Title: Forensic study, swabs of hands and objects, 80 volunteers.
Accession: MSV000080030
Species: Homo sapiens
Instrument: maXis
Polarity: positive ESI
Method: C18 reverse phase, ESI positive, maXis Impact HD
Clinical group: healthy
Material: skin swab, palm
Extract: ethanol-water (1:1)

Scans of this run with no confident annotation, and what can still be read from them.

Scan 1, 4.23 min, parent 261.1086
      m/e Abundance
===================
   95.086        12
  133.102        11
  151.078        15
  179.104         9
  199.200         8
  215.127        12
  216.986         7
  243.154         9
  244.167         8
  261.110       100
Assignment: The ion is C13H18NaO4+. This ion alone may not settle the call.

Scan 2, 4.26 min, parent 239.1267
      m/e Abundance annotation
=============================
   75.880         8
  105.034        46  C7H5O+
  117.091        23 C6H13O2+
  118.098        12
  163.075       100 C10H11O2+ (C3H8O2 lost)
  164.079        19
  217.135         8
  220.118         8
  231.061         9
  239.125        22 C13H19O4+ (precursor)
Assignment: Ion C13H19O4+, likely [M+H]+ of C13H18O4; structure open. This scan alone may not settle the call.
Possible structures for C13H18O4 [M+H]+ (probability): 1-(2-hydroxypropoxy)propan-2-yl benzoate, CC(O)COCC(C)OC(=O)c1ccccc1 0.35; 1-(1-hydroxypropan-2-yloxy)propan-2-yl benzoate, CC(CO)OCC(C)OC(=O)c1ccccc1 0.07; something else 0.58

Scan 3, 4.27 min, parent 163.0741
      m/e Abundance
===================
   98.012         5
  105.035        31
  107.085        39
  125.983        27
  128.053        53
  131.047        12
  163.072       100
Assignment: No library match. No confident formula. Losses from the precursor: CH4O to 131.047. Low-mass fragments fit 107.085 C8H11+.

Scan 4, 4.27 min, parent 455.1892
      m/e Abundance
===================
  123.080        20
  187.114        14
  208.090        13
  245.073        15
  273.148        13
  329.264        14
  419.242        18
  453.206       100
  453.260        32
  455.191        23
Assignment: Tentative composition C20H32NaO10+. This ion alone may not settle the call. Much of the strong signal is not assigned to this ion.

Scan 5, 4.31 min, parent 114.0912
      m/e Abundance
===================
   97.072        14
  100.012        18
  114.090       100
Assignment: The ion is C6H12NO+. This scan alone may not settle the call.

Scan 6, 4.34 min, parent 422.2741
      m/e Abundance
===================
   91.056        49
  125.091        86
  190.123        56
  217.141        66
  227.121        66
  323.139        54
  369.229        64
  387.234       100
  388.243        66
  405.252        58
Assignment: Tentative composition C20H40NO8+. This ion alone may not settle the call.

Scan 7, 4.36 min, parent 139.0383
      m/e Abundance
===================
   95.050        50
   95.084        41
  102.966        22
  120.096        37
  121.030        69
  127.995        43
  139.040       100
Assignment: Ion C7H7O3+, likely [M+H]+ of C7H6O3; structure open.

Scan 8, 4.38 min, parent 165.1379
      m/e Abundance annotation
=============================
   82.065        35 C5H8N+ (C5H9N lost)
   93.073        24
   97.103        14
  111.117        96 C8H15+ (C2H2N2 lost)
  112.943        15
  125.990        16
  138.071        16
  138.127       100 C9H16N+ (HCN lost)
  139.133        14
  141.069        16
Assignment: Ion C10H17N2+, likely [M+H]+ of C10H16N2; structure open. This scan alone may not settle the call.
Possible structures for C10H16N2 [M+H]+ (probability): 2,5-diisocyano-2,4-dimethylhexane, [C-]#[N+]C(C)C(C)CC(C)(C)[N+]#[C-] 0.08; 1-isocyano-4-(isocyanomethyl)heptane, [C-]#[N+]CCCC(CCC)C[N+]#[C-] 0.03; something else 0.89

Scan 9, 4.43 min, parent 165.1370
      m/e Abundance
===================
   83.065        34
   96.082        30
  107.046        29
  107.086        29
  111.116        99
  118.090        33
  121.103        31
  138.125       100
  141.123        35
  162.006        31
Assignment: Tentative composition C10H17N2+. This scan alone may not settle the call. Much of the strong signal is not assigned to this ion.

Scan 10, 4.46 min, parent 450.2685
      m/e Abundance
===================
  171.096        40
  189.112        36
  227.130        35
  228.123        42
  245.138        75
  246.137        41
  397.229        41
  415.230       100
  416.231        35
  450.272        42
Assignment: The ion is C21H40NO9+. This scan alone may not settle the call.

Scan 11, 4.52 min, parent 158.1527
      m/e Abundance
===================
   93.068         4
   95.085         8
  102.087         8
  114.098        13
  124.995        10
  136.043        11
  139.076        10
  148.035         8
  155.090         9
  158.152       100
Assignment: Tentative composition C9H20NO+. This scan alone may not settle the call.

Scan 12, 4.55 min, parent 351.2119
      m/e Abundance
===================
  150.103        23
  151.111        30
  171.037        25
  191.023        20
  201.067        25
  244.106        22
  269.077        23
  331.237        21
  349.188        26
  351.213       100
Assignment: Tentative composition C18H32NaO5+. This ion alone may not settle the call. Much of the strong signal is not assigned to this ion.

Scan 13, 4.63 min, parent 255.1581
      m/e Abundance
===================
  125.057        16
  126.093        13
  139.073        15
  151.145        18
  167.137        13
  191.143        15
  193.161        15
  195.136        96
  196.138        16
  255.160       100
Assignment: Tentative composition C14H23O4+.

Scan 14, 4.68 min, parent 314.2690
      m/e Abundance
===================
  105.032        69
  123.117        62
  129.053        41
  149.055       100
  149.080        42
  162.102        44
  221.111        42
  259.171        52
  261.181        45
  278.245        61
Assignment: Tentative composition C18H36NO3+. This scan alone may not settle the call. Much of the strong signal is not assigned to this ion.

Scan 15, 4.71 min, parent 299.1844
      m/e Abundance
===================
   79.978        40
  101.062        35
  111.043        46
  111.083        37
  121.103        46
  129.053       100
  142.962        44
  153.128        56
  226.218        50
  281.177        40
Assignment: The ion is C16H27O5+. Much of the strong signal is not assigned to this ion.

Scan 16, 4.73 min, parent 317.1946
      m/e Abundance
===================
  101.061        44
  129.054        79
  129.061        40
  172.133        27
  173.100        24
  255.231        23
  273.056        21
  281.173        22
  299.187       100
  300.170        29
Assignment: Ion C16H29O6+, likely [M+H]+ of C16H28O6; structure open. Much of the strong signal is not assigned to this ion.

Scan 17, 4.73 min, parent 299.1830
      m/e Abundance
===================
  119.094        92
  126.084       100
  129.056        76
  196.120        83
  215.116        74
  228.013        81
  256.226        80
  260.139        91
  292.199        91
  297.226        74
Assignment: The ion is C16H27O5+. This scan alone may not settle the call. Much of the strong signal is not assigned to this ion.

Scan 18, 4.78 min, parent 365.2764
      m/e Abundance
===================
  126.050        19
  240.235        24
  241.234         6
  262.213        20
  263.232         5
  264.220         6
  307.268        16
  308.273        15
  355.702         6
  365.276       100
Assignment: Tentative composition C19H38N2NaO3+.

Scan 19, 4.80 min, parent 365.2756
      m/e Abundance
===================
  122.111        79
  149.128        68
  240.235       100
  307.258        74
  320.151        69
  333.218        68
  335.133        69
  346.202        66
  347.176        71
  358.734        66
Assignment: Tentative composition C19H38N2NaO3+.

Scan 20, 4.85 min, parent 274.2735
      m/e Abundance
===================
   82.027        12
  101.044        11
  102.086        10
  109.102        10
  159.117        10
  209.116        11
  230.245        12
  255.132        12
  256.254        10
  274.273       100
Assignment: Tentative composition C16H36NO2+.

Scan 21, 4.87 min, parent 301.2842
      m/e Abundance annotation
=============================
  117.941         4
  119.068         4
  183.176         7
  212.074         4
  229.074         4
  240.231        88 C15H30NO+ (C2H7NO lost)
  241.233        15
  267.232         4
  299.284         4
  301.285       100 C17H37N2O2+ (precursor)
Assignment: Ion C17H37N2O2+, likely [M+H]+ of C17H36N2O2; structure open.
Possible structures (probability): lauramidopropyl dimethylamine oxide, CCCCCCCCCCCC(=O)NCCC[N+](C)(C)[O-] as [M+H]+ 0.29; N-[3-(2-hydroxyethylamino)propyl]dodecanamide, CCCCCCCCCCCC(=O)NCCCNCCO as [M+H]+ 0.14; N-[3-(2-aminoethoxy)propyl]dodecanamide, CCCCCCCCCCCC(=O)NCCCOCCN as [M+H]+ 0.08; N-[3-(1-hydroxyethylamino)propyl]dodecanamide, CCCCCCCCCCCC(=O)NCCCNC(C)O as [M+H]+ 0.08; 3-(dodecanoylamino)propyl-hydroxy-dimethylazanium, CCCCCCCCCCCC(=O)NCCC[N+](C)(C)O as [M]+ 0.06; something else 0.35

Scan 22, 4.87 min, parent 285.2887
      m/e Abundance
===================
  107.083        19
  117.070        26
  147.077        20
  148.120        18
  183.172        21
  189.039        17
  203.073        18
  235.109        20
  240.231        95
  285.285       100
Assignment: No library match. No confident formula. Losses from the precursor: C2H7N to 240.231.

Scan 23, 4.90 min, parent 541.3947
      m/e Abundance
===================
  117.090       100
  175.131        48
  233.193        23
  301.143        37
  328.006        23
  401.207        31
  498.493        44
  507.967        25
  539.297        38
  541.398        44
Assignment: Tentative composition C27H57O10+. This scan alone may not settle the call. Much of the strong signal is not assigned to this ion.

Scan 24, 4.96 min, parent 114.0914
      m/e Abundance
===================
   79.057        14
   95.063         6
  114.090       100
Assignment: The ion is C6H12NO+. This scan alone may not settle the call.

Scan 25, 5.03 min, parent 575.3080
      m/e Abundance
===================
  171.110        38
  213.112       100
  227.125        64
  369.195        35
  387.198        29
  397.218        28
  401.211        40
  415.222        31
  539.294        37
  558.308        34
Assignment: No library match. No confident formula.

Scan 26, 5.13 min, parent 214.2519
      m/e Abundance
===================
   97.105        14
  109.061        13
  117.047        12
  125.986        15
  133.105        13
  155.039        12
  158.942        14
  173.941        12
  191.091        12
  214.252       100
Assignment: Tentative composition C14H32N+.

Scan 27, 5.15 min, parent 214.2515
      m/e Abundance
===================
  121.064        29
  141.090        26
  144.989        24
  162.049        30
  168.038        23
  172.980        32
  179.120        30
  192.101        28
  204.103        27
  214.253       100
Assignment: Tentative composition C14H32N+. This scan alone may not settle the call. Much of the strong signal is not assigned to this ion.

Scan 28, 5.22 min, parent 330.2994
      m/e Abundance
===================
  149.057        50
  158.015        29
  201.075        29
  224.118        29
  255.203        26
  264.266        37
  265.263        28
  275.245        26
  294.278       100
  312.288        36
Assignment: The ion is C19H40NO3+. Much of the strong signal is not assigned to this ion.

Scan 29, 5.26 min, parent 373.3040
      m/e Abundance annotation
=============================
  139.116         6
  185.083         7
  223.093         6
  254.246       100 C16H32NO+
  255.249        22
  311.671         7
  312.268         7
  362.691         6
  371.223        10
  373.305        75 C20H41N2O4+ (precursor)
Assignment: Ion C20H41N2O4+, likely [M+H]+ of C20H40N2O4; structure open.
Possible structures for C20H40N2O4 [M+H]+ (probability): CCCCCCCCCCCCCC(=O)NCCN(CCO)CC(=O)O 0.45; CCCCCCCCCCCCCC(=O)NCCN(CC(=O)O)C(C)O 0.05; CCCCCCCCCCCCCC(=O)N(CCO)CCNCC(=O)O 0.03; something else 0.47

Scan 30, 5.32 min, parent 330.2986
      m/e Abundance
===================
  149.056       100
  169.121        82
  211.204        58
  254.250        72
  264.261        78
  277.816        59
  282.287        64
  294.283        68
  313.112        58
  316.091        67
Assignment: Tentative composition C19H40NO3+. Much of the strong signal is not assigned to this ion.

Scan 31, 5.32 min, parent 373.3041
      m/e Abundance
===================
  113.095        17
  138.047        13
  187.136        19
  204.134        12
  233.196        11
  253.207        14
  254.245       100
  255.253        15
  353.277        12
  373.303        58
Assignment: Tentative composition C20H41N2O4+. This scan alone may not settle the call.

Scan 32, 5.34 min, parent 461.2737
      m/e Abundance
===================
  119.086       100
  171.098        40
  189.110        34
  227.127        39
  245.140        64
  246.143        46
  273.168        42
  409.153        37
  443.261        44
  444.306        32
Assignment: Tentative composition C23H41O9+. This scan alone may not settle the call. Much of the strong signal is not assigned to this ion.

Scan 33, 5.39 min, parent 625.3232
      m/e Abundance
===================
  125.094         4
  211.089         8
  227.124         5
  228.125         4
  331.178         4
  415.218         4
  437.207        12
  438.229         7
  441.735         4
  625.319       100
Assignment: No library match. No confident formula.

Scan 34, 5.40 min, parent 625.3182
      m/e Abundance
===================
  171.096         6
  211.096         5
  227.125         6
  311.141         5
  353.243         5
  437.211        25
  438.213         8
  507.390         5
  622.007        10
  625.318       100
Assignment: The ion is C30H50NaO12+. This ion alone may not settle the call.
